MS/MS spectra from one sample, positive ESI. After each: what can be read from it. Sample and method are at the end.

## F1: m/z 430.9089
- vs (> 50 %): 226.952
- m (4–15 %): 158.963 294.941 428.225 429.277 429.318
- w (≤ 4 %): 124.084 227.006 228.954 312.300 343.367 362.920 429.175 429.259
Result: Reads as inorganic or metal-containing ion. tR 11.6 min.

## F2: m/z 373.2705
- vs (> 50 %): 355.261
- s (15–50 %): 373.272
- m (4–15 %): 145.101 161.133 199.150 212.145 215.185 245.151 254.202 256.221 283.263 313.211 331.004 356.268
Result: Best ion formula, uncertain: C24H37O3+. tR 3.3 min.

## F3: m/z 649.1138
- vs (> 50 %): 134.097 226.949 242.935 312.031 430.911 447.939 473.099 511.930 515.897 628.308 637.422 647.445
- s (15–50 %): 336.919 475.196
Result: Best ion formula, uncertain: C27H30KO16+. This ion alone may not settle the call. tR 9.7 min.

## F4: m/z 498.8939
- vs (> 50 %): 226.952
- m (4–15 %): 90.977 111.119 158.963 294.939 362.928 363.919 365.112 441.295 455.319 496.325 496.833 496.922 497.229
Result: Reads as inorganic or metal-containing ion. A better scan would help confirm this. tR 10.7 min.

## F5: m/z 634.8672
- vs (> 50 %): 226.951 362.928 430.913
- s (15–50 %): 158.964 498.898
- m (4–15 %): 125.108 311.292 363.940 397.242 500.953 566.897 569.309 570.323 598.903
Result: Reads as inorganic or metal-containing ion. A better scan would help confirm this. tR 12.5 min.

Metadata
Organism or sample type: Cyanobacteria
Mass spectrometer: maXis
Preparation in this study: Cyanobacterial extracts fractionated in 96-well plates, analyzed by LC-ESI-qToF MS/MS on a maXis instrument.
This injection: method: LC-ESI-qToF MS/MS, maXis
Study: Cyanobacteria
